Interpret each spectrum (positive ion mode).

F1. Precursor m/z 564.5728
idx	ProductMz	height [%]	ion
1	298.310	100	C19H40NO+
2	298.932	5
3	326.359	8
ID: Tentative composition C37H74NO2+. Retention time: 68.6 min.

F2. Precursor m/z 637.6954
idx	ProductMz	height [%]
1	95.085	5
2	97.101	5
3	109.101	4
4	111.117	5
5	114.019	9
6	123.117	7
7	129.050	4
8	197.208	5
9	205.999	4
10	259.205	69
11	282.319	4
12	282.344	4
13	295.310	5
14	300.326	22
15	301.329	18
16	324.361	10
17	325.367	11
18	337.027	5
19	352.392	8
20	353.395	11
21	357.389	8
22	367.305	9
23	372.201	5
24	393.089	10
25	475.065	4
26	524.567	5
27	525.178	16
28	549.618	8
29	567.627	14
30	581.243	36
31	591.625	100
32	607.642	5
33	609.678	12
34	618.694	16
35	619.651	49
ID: Low-mass fragments fit 123.117 C9H15+, 114.019 C4H4NO3+, 111.117 C8H15+. Retention time: 68.8 min.

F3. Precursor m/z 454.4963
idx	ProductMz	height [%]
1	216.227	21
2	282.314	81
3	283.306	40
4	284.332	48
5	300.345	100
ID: Tentative composition C30H64NO+. Retention time: 68.8 min.

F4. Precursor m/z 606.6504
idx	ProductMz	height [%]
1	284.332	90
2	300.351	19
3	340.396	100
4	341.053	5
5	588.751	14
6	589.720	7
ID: Formula candidates: C41H84NO+ (47% of fragment height). Retention time: 68.8 min.

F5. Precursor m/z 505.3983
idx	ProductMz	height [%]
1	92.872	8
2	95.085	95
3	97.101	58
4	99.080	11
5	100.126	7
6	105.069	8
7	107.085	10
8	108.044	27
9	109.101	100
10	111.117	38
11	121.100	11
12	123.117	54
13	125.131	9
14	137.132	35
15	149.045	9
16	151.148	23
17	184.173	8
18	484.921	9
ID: Formula candidates: C30H53N2O4+ (80% of fragment height). If right, neutral C30H52N2O4, [M+H]+. Assuming C30H53N2O4+: peaks explained: 151.148 C11H19+, 137.132 C10H17+, 123.117 C9H15+, 121.100 C9H13+, 111.117 C8H15+, 109.101 C8H13+, 108.044 C6H6NO+, 107.085 C8H11+, 105.069 C8H9+, 99.080 C6H11O+, 97.101 C7H13+, 95.085 C7H11+. Retention time: 68.8 min.

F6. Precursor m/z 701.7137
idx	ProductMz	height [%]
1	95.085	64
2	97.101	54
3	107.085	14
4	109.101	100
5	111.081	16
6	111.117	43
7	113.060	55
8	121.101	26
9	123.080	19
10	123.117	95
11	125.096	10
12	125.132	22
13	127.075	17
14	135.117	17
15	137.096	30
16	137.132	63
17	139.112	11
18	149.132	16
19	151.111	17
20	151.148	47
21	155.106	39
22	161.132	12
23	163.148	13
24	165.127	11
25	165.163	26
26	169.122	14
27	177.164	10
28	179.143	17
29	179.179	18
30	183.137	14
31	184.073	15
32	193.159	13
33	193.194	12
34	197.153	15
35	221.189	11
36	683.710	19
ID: Formula candidates: C48H93O2+ (100% of fragment height). Assuming C48H93O2+: assigned ions: 683.710 C48H91O+, 221.189 C15H25O+, 197.153 C12H21O2+, 193.194 C14H25+, 193.159 C13H21O+, 183.137 C11H19O2+, 179.179 C13H23+, 179.143 C12H19O+, 177.164 C13H21+, 169.122 C10H17O2+, 165.163 C12H21+, 165.127 C11H17O+, 163.148 C12H19+, 161.132 C12H17+, 155.106 C9H15O2+, 151.148 C11H19+, 151.111 C10H15O+, 149.132 C11H17+, 139.112 C9H15O+, 137.132 C10H17+, 137.096 C9H13O+, 135.117 C10H15+, 127.075 C7H11O2+, 125.132 C9H17+, 125.096 C8H13O+, 123.117 C9H15+, 123.080 C8H11O+, 121.101 C9H13+, 113.060 C6H9O2+, 111.117 C8H15+, 111.081 C7H11O+, 109.101 C8H13+, 107.085 C8H11+, 97.101 C7H13+, 95.085 C7H11+. Retention time: 68.9 min.

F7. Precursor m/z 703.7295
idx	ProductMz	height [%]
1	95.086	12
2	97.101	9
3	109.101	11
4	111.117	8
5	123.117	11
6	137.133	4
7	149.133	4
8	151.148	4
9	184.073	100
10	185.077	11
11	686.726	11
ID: Low-mass fragments fit 123.117 C9H15+, 111.117 C8H15+, 109.101 C8H13+, 97.101 C7H13+, 95.086 C7H11+. Retention time: 68.9 min.

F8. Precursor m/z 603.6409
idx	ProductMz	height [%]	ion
1	95.086	36	C7H11+
2	97.101	30	C7H13+
3	99.080	6	C6H11O+
4	109.101	45	C8H13+
5	111.117	24	C8H15+
6	113.096	6	C7H13O+
7	121.101	11	C9H13+
8	123.117	44	C9H15+
9	125.132	10	C9H17+
10	127.112	3	C8H15O+
11	135.117	10	C10H15+
12	137.132	22	C10H17+
13	141.127	7	C9H17O+
14	149.132	5	C11H17+
15	151.148	20	C11H19+
16	155.143	4	C10H19O+
17	163.148	4	C12H19+
18	165.164	17	C12H21+
19	179.179	5	C13H23+
20	183.174	4	C12H23O+
21	193.194	3	C14H25+
22	207.210	4	C15H27+
23	211.205	4	C14H27O+
24	225.221	5	C15H29O+
25	239.237	3	C16H31O+
26	265.253	9	C18H33O+
27	267.268	4	C18H35O+
28	281.284	3	C19H37O+
29	295.299	3	C20H39O+
30	309.314	3	C21H41O+
31	337.346	4	C23H45O+
32	351.362	3	C24H47O+
33	379.393	4	C26H51O+
34	390.408	4
35	435.454	4	C30H59O+
36	603.643	100	precursor
ID: Tentative composition C42H83O+. Retention time: 68.9 min.

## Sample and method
Organism or sample type: Homo sapiens
Mass spectrometer: LTQ Orbitrap Velos
Sample: treatment: mock infection (control); material: primary lung fibroblasts; method: lipidomics LC-MS/MS, HSST3 column, positive mode; time: 36 h
Project: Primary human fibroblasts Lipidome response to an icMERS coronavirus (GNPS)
